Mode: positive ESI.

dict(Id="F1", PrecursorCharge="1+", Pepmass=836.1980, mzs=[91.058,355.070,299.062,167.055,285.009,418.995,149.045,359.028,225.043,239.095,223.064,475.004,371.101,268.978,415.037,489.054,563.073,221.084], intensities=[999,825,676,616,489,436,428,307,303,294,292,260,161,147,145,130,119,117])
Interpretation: Reads as siloxane background ion. Confidence 0.95. RT 12.8 min.

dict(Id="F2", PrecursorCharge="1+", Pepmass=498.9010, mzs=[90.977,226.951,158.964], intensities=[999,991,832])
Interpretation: Probably not a sample metabolite as such: salt cluster ion, C7H3O10F6Na6+. Confidence 0.96. RT 12.6 min.

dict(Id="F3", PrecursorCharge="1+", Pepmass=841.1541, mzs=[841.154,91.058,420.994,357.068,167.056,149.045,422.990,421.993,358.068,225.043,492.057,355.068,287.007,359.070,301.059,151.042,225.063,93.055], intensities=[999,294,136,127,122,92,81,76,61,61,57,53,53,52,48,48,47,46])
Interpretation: Fragments with one fitting formula: 149.045 C5H9O5+, 93.055 C3H9O3+. RT 12.7 min.

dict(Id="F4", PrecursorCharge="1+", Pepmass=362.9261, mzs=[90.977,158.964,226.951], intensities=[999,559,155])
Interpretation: Probably not a sample metabolite as such: salt cluster ion, C5H5O10Na6+. Confidence 0.94. RT 12.8 min.

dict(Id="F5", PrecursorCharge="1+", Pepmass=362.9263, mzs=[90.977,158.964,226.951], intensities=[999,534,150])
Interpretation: Probably not a sample metabolite as such: salt cluster ion, C5H5O10Na6+. Confidence 0.94. RT 12.7 min.

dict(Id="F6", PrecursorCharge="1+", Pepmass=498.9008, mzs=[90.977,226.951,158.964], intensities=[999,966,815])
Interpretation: Probably not a sample metabolite as such: salt cluster ion, C7H3O10F6Na6+. Confidence 0.96. RT 12.7 min.

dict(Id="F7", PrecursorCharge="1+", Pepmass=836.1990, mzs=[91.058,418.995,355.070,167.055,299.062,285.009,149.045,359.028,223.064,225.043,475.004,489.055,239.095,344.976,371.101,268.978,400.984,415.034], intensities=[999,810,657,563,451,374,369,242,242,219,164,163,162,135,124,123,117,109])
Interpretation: Reads as siloxane background ion. Confidence 0.95. RT 12.7 min.

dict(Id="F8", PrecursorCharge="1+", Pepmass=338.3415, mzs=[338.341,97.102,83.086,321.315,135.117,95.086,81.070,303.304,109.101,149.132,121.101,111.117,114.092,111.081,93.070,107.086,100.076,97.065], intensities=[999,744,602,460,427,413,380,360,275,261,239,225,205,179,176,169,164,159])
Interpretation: C22H44NO+; most likely C22H43NO as [M+H]+. No structure assigned. Confidence 0.98. RT 12.6 min.
Annotated peaks: m/z 81.070 C6H9+ | m/z 83.086 C6H11+ | m/z 93.070 C7H9+ | m/z 95.086 C7H11+ | m/z 97.065 C6H9O+ | m/z 97.102 C7H13+ | m/z 100.076 C5H10NO+ | m/z 107.086 C8H11+ | m/z 109.101 C8H13+ | m/z 111.081 C7H11O+ | m/z 111.117 C8H15+ | m/z 114.092 C6H12NO+ | m/z 121.101 C9H13+ | m/z 135.117 C10H15+ | m/z 149.132 C11H17+ | m/z 303.304 C22H39+ | m/z 321.315 C22H41O+ | m/z 338.341 precursor

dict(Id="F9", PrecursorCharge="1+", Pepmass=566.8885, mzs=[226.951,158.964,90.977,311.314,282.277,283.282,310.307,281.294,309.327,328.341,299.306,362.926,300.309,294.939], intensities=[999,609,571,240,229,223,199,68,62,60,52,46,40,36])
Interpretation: Probably not a sample metabolite as such: salt cluster ion, C8O8F12Na5+. Confidence 0.82. RT 12.8 min.

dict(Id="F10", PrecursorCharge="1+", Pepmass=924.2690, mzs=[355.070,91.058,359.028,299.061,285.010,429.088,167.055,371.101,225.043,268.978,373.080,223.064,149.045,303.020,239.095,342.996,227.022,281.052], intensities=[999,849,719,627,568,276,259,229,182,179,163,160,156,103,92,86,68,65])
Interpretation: Reads as siloxane background ion. Confidence 0.95. RT 12.6 min.

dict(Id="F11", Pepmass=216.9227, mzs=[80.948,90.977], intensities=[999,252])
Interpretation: Probably not a sample metabolite as such: salt cluster ion, C2H2O4ClNa4+. Confidence 0.97. RT 12.7 min.

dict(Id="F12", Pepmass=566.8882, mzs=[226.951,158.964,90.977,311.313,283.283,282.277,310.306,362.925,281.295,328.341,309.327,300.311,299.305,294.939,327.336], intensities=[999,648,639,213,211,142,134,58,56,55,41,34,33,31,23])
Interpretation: Probably not a sample metabolite as such: salt cluster ion, C8O8F12Na5+. Confidence 0.82. RT 12.7 min.

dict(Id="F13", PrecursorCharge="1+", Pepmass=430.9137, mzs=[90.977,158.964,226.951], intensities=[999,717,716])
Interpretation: Probably not a sample metabolite as such: salt cluster ion, C6H6O12Na7+. Confidence 0.84. RT 12.6 min.

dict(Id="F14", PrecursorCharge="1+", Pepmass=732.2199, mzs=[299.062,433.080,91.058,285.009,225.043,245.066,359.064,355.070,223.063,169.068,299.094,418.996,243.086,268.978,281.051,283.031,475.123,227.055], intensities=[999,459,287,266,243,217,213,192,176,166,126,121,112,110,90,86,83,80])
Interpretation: Reads as siloxane background ion. Confidence 0.95. RT 12.7 min.

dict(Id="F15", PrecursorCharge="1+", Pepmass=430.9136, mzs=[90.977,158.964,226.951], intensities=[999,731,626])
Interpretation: Probably not a sample metabolite as such: salt cluster ion, C6H6O12Na7+. Confidence 0.84. RT 12.8 min.

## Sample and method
Source given for the study: environmental samples
MS platform: Q Exactive
Study design: Dissolved organic matter was collected from seawater at reef and nearshore sites around Aruba to profile its chemistry by untargeted mass spectrometry. Reef and nearshore site types are compared, with extraction and analysis blanks included.
Material: seawater dissolved organic matter
Extract: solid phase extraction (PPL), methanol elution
Setting: reef
Depth (m): 10
Method: C18 reverse phase, Q Exactive
Study: DOM samples from Aruba 2019
Accession: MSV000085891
